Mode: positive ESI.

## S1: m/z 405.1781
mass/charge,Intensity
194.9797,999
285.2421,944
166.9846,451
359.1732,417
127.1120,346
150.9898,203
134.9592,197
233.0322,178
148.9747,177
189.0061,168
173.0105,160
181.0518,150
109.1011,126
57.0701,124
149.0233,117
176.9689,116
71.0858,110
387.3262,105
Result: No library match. No confident formula. Mass differences fit CH2O2 to 359.1732. By mass alone: 127.1120 C8H15O+, 109.1011 C8H13+, 71.0858 C5H11+, 57.0701 C4H9+. It comes off at 15.5 min. Energy setting: 32.

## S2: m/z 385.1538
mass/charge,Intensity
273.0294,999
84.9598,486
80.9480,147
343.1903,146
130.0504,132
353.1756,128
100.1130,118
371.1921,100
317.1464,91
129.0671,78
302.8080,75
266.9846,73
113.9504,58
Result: Likely 2-Ethylhexyl diphenyl phosphate, CCCCC(CC)COP(=O)(Oc1ccccc1)Oc1ccccc1 (C20H27O4P, [M+Na]+). It comes off at 15.6 min. Energy setting: 32.

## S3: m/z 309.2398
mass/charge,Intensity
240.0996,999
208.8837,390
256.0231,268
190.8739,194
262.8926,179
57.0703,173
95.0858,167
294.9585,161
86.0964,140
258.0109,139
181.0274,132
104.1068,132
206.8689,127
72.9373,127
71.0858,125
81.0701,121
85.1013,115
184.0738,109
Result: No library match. No confident formula. By mass alone: 104.1068 C5H14NO+, 95.0858 C7H11+, 86.0964 C5H12N+, 85.1013 C6H13+, 81.0701 C6H9+, 71.0858 C5H11+, 57.0703 C4H9+. It comes off at 15.5 min. Energy setting: 32.

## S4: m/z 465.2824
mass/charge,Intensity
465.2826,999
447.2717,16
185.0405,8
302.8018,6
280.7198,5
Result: Tentative composition C24H42NaO7+. It comes off at 15.5 min. Energy setting: 32.

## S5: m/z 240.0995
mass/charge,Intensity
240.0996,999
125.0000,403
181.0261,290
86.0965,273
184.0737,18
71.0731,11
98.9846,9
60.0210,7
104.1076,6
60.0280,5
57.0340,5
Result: Tentatively C[N+](C)(C)CCOP(=O)(O)OCCC=O or a related isomer (C8H19NO5P, [M]+). It comes off at 15.5 min. Energy setting: 32.
Structure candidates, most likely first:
  Glycero-3-phosphocholine, C[N+](C)(C)CCOP(=O)([O-])OCC(O)CO as [M+H-H2O]+ 0.30
  C[N+](C)(C)CCOP(=O)(O)OCCC=O as [M]+ 0.21
  C[N+](C)(C)CCOP(=O)([O-])OCC1CO1 as [M+H]+ 0.06
  2-oxopropyl 2-(trimethylazaniumyl)ethyl phosphate, CC(=O)COP(=O)([O-])OCC[N+](C)(C)C as [M]+ 0.06
  none of these 0.37
Annotated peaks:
  86.0965 = C5H12N+ (C3H7O5P lost)
  125.0000 = C2H6O4P+ (C6H13NO lost)
  181.0261 = C5H10O5P+ (C3H9N lost)
  184.0737 = C5H15NO4P+ (C3H4O lost)
  240.0996 = C8H19NO5P+ precursor

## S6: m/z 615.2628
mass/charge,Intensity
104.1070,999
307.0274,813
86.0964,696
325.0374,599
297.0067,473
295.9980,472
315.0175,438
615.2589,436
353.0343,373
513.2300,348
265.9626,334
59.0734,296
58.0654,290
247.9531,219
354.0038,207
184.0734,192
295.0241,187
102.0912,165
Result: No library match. No confident formula. By mass alone: 104.1070 C5H14NO+, 102.0912 C5H12NO+, 86.0964 C5H12N+, 58.0654 C3H8N+. Often a marker: 104.1070 (choline); isomers are possible. It comes off at 15.4 min. Energy setting: 32.

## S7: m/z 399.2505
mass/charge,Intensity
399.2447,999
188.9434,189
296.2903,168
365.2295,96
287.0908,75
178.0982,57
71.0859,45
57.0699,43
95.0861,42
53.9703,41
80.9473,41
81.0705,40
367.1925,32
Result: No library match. No confident formula. By mass alone: 95.0861 C7H11+, 71.0859 C5H11+, 57.0699 C4H9+. It comes off at 15.5 min. Energy setting: 32.

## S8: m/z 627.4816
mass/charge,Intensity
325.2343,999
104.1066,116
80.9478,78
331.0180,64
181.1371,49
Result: Probably MG 14:0, C17H34O4, as [2M+Na]+. Another ion of the same compound would help confirm this. It comes off at 15.5 min. Energy setting: 32.
Annotated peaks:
  325.2343 = C17H34NaO4+

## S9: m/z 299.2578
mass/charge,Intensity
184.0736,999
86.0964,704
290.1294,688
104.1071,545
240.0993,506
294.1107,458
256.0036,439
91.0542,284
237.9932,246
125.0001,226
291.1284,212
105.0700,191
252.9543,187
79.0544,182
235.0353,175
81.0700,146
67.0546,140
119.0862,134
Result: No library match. No confident formula. By mass alone: 91.0542 C7H7+, 86.0964 C5H12N+, 81.0700 C6H9+, 79.0544 C6H7+, 67.0546 C5H7+. Often a marker: 91.0542 (benzyl or tropylium); isomers are possible. The spectrum may be mixed. It comes off at 15.5 min. Energy setting: 32.

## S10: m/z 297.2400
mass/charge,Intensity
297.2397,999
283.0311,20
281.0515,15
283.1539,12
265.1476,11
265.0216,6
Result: Reads as siloxane background ion. A better scan would help confirm this. It comes off at 15.5 min. Energy setting: 32.

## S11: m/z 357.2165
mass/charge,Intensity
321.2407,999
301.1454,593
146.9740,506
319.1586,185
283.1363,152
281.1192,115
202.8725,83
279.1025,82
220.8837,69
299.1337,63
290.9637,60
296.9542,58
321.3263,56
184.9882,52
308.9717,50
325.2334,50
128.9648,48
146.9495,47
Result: Tentative composition C18H35ClNaO3+. A better scan would help confirm this. Much of the strong signal is not assigned to this ion. It comes off at 15.5 min. Energy setting: 32.

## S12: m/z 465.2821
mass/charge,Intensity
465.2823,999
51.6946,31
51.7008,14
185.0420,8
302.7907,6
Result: Tentative composition C24H42NaO7+. A better scan would help confirm this. It comes off at 15.5 min. Energy setting: 32.

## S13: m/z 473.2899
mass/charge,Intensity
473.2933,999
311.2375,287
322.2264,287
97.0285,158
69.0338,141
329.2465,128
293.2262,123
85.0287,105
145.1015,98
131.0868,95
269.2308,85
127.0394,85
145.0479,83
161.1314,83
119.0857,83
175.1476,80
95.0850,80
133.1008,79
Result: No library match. No confident formula. Mass differences fit C6H10O5 to 311.2375, C6H12O6 to 293.2262. By mass alone: 145.1015 C11H13+, 133.1008 C10H13+, 127.0394 C6H7O3+, 119.0857 C9H11+, 97.0285 C5H5O2+, 85.0287 C4H5O2+, 69.0338 C4H5O+. It comes off at 15.5 min. Energy setting: 32.

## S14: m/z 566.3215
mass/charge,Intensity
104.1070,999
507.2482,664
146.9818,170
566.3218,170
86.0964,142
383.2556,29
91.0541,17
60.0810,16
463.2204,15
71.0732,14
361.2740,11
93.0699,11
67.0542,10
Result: A weak lead: LPC 20:4, C28H50NO7P, [M+Na]+. It comes off at 15.5 min. Energy setting: 32.
Annotated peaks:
  86.0964 = C5H12N+
  104.1070 = C5H14NO+
  146.9818 = C2H5NaO4P+
  507.2482 = C25H41NaO7P+ (C3H9N lost)
  566.3218 = C28H50NNaO7P+ precursor

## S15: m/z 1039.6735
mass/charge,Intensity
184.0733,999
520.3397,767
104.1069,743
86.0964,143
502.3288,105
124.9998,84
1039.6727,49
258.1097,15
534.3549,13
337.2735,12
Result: Tentative composition C52H101N2O14P2+. It comes off at 15.5 min. Energy setting: 32.
Annotated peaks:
  86.0964 = C5H12N+
  104.1069 = C5H14NO+
  124.9998 = C2H6O4P+
  184.0733 = C5H15NO4P+
  502.3288 = C26H49NO6P+
  1039.6727 = C52H101N2O14P2+ precursor

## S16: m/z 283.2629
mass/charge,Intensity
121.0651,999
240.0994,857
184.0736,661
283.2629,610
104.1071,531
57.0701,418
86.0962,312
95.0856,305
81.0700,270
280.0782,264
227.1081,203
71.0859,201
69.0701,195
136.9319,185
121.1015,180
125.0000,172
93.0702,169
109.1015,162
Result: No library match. No confident formula. By mass alone: 109.1015 C8H13+, 95.0856 C7H11+, 81.0700 C6H9+, 71.0859 C5H11+, 69.0701 C5H9+, 57.0701 C4H9+. The spectrum may be mixed. It comes off at 15.5 min. Energy setting: 32.

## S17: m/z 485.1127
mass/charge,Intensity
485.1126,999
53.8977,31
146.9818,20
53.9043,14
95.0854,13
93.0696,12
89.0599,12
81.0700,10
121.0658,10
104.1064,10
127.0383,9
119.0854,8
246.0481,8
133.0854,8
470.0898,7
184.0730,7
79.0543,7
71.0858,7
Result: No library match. No confident formula. By mass alone: 119.0854 C9H11+, 95.0854 C7H11+, 93.0696 C7H9+, 89.0599 C4H9O2+, 81.0700 C6H9+, 79.0543 C6H7+, 71.0858 C5H11+. Often a marker: 89.0599 (polyethylene glycol unit); isomers are possible. It comes off at 15.5 min. Energy setting: 32.

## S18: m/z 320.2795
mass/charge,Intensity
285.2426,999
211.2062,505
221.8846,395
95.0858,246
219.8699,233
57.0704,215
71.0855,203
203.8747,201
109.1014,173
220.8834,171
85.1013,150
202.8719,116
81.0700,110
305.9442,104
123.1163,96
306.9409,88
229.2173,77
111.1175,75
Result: Probably MG 14:0, C17H34O4, as [M+NH4]+. It comes off at 15.5 min. Energy setting: 32.
Annotated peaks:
  57.0704 = C4H9+
  71.0855 = C5H11+
  81.0700 = C6H9+
  85.1013 = C6H13+
  95.0858 = C7H11+
  109.1014 = C8H13+
  111.1175 = C8H15+
  123.1163 = C9H15+ (C8H23NO4 lost)
  211.2062 = C14H27O+ (C3H11NO3 lost)
  229.2173 = C14H29O2+ (C3H9NO2 lost)
  285.2426 = C17H33O3+ (H2O + NH3 lost)

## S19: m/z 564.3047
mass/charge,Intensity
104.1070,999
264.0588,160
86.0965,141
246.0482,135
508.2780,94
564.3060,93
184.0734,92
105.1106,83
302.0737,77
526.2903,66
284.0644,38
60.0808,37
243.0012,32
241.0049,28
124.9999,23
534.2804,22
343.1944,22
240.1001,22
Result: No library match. No confident formula. By mass alone: 104.1070 C5H14NO+, 86.0965 C5H12N+. Often a marker: 104.1070 (choline); isomers are possible. It comes off at 15.4 min. Energy setting: 32.

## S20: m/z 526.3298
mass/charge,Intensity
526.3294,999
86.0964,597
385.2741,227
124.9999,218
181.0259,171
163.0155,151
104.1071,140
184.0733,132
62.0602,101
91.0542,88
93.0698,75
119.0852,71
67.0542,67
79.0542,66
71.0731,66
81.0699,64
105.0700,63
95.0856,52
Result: Tentative composition C28H49NO6P+. Another ion of the same compound would help confirm this. It comes off at 15.5 min. Energy setting: 32.
Annotated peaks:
  62.0602 = C2H8NO+
  67.0542 = C5H7+
  79.0542 = C6H7+
  81.0699 = C6H9+
  86.0964 = C5H12N+
  91.0542 = C7H7+
  93.0698 = C7H9+
  95.0856 = C7H11+
  104.1071 = C5H14NO+
  105.0700 = C8H9+
  119.0852 = C9H11+
  124.9999 = C2H6O4P+
  163.0155 = C5H8O4P+
  181.0259 = C5H10O5P+
  184.0733 = C5H15NO4P+
  385.2741 = C25H37O3+ (C3H12NO3P lost)
  526.3294 = C28H49NO6P+ precursor

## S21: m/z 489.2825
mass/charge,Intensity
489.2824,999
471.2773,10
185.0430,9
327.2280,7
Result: Tentative composition C26H42NaO7+. Another ion of the same compound would help confirm this. It comes off at 15.5 min. Energy setting: 32.

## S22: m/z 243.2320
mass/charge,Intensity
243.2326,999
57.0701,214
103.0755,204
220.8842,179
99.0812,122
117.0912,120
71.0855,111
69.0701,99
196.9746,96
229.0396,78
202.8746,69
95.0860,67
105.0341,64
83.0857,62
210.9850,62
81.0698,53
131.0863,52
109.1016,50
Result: Tentative composition C15H31O2+. A better scan would help confirm this. It comes off at 15.5 min. Energy setting: 32.
Structure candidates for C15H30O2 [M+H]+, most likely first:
  Methyl tetradecanoate, CCCCCCCCCCCCCC(=O)OC 0.18
  none of these 0.82
Annotated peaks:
  57.0701 = C4H9+ (C11H22O2 lost)
  69.0701 = C5H9+ (C10H22O2 lost)
  71.0855 = C5H11+ (C10H20O2 lost)
  81.0698 = C6H9+ (C9H22O2 lost)
  83.0857 = C6H11+ (C9H20O2 lost)
  95.0860 = C7H11+ (C8H20O2 lost)
  99.0812 = C6H11O+ (C9H20O lost)
  103.0755 = C5H11O2+ (C10H20 lost)
  109.1016 = C8H13+ (C7H18O2 lost)
  117.0912 = C6H13O2+ (C9H18 lost)
  243.2326 = C15H31O2+ precursor

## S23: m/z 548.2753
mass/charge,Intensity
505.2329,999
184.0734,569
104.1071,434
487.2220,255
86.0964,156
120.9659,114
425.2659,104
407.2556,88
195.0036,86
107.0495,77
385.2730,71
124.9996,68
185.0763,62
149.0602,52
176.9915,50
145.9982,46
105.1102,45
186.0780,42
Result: Tentative composition C27H44NNaO7P+. The spectrum may be mixed. It comes off at 15.5 min. Energy setting: 32.
Annotated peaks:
  86.0964 = C5H12N+
  104.1071 = C5H14NO+
  107.0495 = C7H7O+
  145.9982 = C2H6NNaO3P+
  149.0602 = C9H9O2+
  176.9915 = C3H7NaO5P+
  195.0036 = C3H9NaO6P+
  385.2730 = C25H37O3+ (C2H7NNaO4P lost)
  407.2556 = C25H36NaO3+ (C2H8NO4P lost)
  487.2220 = C25H37NaO6P+ (C2H7NO lost)
  505.2329 = C25H39NaO7P+ (C2H5N lost)

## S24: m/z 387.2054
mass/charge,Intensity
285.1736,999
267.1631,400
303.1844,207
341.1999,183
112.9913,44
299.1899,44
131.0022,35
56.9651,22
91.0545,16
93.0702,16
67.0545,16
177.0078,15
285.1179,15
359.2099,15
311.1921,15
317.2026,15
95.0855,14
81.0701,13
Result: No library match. Tentative formulas, best first: C16H37O6P2+, score 0.23. Mass differences fit CH2O2 to 341.1999. It comes off at 15.5 min. Energy setting: 32.

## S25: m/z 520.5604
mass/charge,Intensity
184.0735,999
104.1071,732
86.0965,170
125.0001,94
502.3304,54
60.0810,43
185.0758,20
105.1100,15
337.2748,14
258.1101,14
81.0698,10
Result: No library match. No confident formula. By mass alone: 104.1071 C5H14NO+, 86.0965 C5H12N+. Often a marker: 104.1071 (choline); isomers are possible. The spectrum may be mixed. It comes off at 15.5 min. Energy setting: 32.

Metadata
Organism or sample type: Homo sapiens
Acquired on: Thermo Q Exactive HF-X Orbitrap
Study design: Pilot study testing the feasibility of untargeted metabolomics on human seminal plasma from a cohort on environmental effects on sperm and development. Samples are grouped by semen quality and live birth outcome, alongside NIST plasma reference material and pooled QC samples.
Run type: standard
Material: NIST SRM 1950 blood plasma
Run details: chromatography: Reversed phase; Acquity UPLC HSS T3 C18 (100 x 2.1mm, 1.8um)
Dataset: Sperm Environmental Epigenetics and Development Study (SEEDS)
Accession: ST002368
